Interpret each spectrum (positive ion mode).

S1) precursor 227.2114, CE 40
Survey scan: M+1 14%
69.0705:201[C5H9+] 72.0815:162[C4H10N+] 86.0969:141[C5H12N+] 96.0813:332[C6H10N+] 98.0969:226[C6H12N+] 100.1124:626[C6H14N+] 102.1280:503[C6H16N+] 112.1122:433[C7H14N+] 124.1120:995[C8H14N+] 125.1071:291[C7H13N2+] 126.1276:141[C8H16N+] 128.1069:208[C7H14NO+ loss of C6H13N] 156.1383:177[C9H18NO+ loss of C4H9N] 227.2115:999[precursor]
ID: Likely formula C13H26N2O ([M+H]+, ion C13H27N2O+). (p = 0.71). RT 0.0 min.

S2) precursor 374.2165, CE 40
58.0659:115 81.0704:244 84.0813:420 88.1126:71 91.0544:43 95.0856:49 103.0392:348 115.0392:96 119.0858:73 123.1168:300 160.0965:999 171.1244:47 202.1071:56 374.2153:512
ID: Tentative formulas, best first: C18H32NO7+ (91% of fragment height). If C18H32NO7+: assigned ions: 202.1071 C9H16NO4+, 160.0965 C7H14NO3+, 123.1168 C9H15+, 119.0858 C9H11+, 115.0392 C5H7O3+, 103.0392 C4H7O3+, 95.0856 C7H11+, 91.0544 C7H7+, 81.0704 C6H9+. The spectrum may be mixed. RT 0.7 min.

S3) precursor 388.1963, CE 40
55.0552:21 57.0344:16 58.0660:37 60.0816:120[C3H10N+] 69.0707:29 83.0861:14 85.0290:999[C4H5O2+] 88.1128:19 91.0547:55[C7H7+] 103.0393:22 119.0853:22 144.1018:33 145.0496:32 311.2216:16
ID: Ion formula probably C18H30NO8+. Class: Fatty Acyls. (p = 0.76) The spectrum may be mixed. RT 0.8 min.

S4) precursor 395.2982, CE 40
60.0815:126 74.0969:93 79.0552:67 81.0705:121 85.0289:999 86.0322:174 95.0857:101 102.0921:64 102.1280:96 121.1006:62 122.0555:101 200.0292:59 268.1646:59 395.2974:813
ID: Ion formula C23H40NO4+; adduct and structure open. Class: Fatty Acyls. The selected precursor is its M+1 isotope peak. (p = 0.95). RT 0.8 min.

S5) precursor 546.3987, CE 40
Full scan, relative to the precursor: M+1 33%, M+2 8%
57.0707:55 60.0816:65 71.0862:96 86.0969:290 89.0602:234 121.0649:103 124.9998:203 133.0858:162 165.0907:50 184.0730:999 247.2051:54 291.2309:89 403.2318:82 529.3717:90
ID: By mass alone: 89.0602 C4H9O2+, 86.0969 C5H12N+, 71.0862 C5H11+, 60.0816 C3H10N+, 57.0707 C4H9+. Commonly read as 89.0602 (polyethylene glycol unit), though other structures fit. RT 1.1 min.

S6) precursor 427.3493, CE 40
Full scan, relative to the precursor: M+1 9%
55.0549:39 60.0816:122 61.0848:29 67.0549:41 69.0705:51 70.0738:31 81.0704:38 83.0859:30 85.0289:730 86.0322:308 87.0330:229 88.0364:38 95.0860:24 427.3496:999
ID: By mass alone: 85.0289 C4H5O2+, 81.0704 C6H9+, 69.0705 C5H9+, 67.0549 C5H7+, 60.0816 C3H10N+, 55.0549 C4H7+. Commonly read as 85.0289 (the acylcarnitine marker), though other structures fit. RT 1.1 min.

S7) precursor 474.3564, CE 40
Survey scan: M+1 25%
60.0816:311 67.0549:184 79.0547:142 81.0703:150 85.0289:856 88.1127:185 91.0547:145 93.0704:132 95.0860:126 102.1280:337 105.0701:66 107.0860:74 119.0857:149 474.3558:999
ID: Tentative formulas, best first: C29H48NO4+ (91% of fragment height). If C29H48NO4+: fragment formulas: 119.0857 C9H11+, 107.0860 C8H11+, 105.0701 C8H9+, 102.1280 C6H16N+, 95.0860 C7H11+, 93.0704 C7H9+, 91.0547 C7H7+, 88.1127 C5H14N+, 85.0289 C4H5O2+, 81.0703 C6H9+, 79.0547 C6H7+, 67.0549 C5H7+, 60.0816 C3H10N+. RT 1.1 min.

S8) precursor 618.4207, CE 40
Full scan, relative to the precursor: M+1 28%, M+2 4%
66.8942:121 73.0290:999[C3H5O2+] 86.0969:156 88.1125:238 89.0600:283[C4H9O2+] 123.8968:142 126.8975:133 133.0857:170[C6H13O3+] 150.0434:129 184.0730:271[C9H12O4+•] 202.1079:208[C9H16NO4+] 203.0603:133 618.4130:285
ID: Ion formula probably C32H60NO10+. This scan alone may not settle the call. (p = 0.85). RT 1.2 min.

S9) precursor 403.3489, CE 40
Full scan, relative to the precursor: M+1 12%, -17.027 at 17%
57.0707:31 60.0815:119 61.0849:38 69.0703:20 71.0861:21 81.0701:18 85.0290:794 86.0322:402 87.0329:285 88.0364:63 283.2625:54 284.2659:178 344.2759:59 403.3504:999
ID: By mass alone: 85.0290 C4H5O2+, 60.0815 C3H10N+. Commonly read as 85.0290 (the acylcarnitine marker), though other structures fit. RT 1.3 min.

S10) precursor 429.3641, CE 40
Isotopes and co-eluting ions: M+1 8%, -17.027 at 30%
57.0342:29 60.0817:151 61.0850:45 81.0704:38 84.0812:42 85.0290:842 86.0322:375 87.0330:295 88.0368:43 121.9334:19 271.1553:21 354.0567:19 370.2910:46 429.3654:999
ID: By mass alone: 85.0290 C4H5O2+, 60.0817 C3H10N+. Commonly read as 85.0290 (the acylcarnitine marker), though other structures fit. RT 1.4 min.

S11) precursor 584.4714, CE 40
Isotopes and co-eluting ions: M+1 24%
57.0708:383[C4H9+] 71.0862:169[C5H11+] 85.1015:176[C6H13+] 87.0440:80[C4H7O2+] 89.0602:999[C4H9O2+] 97.1012:88[C7H13+] 104.1072:193 106.0972:76 127.8988:87 133.0861:443[C6H13O3+] 166.9359:81 177.1114:180 371.2271:130[C16H35O9+] 567.4463:98[C30H63O9+ loss of NH3]
ID: [M+NH4]+ of C30H62O9; a weak lead is CCCCCCCCCCCCCCOCCOCCOCCOCCOCCOCCOCCOCCO or something close to it. Class: Organooxygen compounds. (p = 0.58). RT 1.8 min.
Structure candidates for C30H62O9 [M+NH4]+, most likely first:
  CCCCCCCCCCCCCCOCCOCCOCCOCCOCCOCCOCCOCCO 58%
  none of these 42%

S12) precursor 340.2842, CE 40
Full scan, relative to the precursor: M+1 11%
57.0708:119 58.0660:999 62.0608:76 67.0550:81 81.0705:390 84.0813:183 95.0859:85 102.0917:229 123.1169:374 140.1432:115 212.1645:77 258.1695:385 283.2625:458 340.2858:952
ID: Reads as multiply charged ion. This ion alone may not settle the call. (p = 0.90). RT 3.3 min.

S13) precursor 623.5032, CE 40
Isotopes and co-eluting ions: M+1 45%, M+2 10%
67.0550:999[C5H7+] 69.0705:314[C5H9+] 79.0549:556[C6H7+] 81.0704:796[C6H9+] 91.0548:747[C7H7+] 93.0704:393[C7H9+] 95.0860:660[C7H11+] 105.0702:330[C8H9+] 107.0858:172[C8H11+] 119.0858:215[C9H11+] 133.1013:176[C10H13+] 203.1797:160[C15H23+] 337.2732:687[C21H37O3+] 623.5014:524[precursor]
ID: Ion formula probably C41H67O4+. RT 4.4 min.

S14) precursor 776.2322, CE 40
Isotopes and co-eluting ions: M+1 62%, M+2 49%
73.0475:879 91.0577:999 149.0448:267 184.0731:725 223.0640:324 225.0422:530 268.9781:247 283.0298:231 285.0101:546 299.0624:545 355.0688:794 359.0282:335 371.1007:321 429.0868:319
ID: Reads as siloxane background ion. (p = 0.95). RT 4.5 min.

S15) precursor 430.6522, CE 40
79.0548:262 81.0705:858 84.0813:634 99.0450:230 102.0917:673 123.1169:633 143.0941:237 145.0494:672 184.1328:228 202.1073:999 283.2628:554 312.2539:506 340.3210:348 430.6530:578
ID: By mass alone: 123.1169 C9H15+, 99.0450 C5H7O2+, 84.0813 C5H10N+, 81.0705 C6H9+, 79.0548 C6H7+. Commonly read as 84.0813 (lysine or pipecolate immonium), though other structures fit. RT 5.3 min.

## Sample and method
Source: Mus musculus
Instrument: Thermo Q Exactive Plus Orbitrap
Study design: Cardiac lipidome changes were profiled in mice after transverse aortic constriction (TAC) or sham surgery at 3 days, 2 weeks and 8 weeks. Hepatocyte-specific and cardiomyocyte-specific Fgf21 knockout mice at 8 weeks post-TAC were compared with floxed controls to separate endocrine from autocrine FGF21 effects.
Method: positive ion mode, reversed phase C18
Material: heart
Time: 2 weeks post-surgery
Treatment: sham surgery (control)
Genotype: Fgf21 floxed control (wild type)
Study: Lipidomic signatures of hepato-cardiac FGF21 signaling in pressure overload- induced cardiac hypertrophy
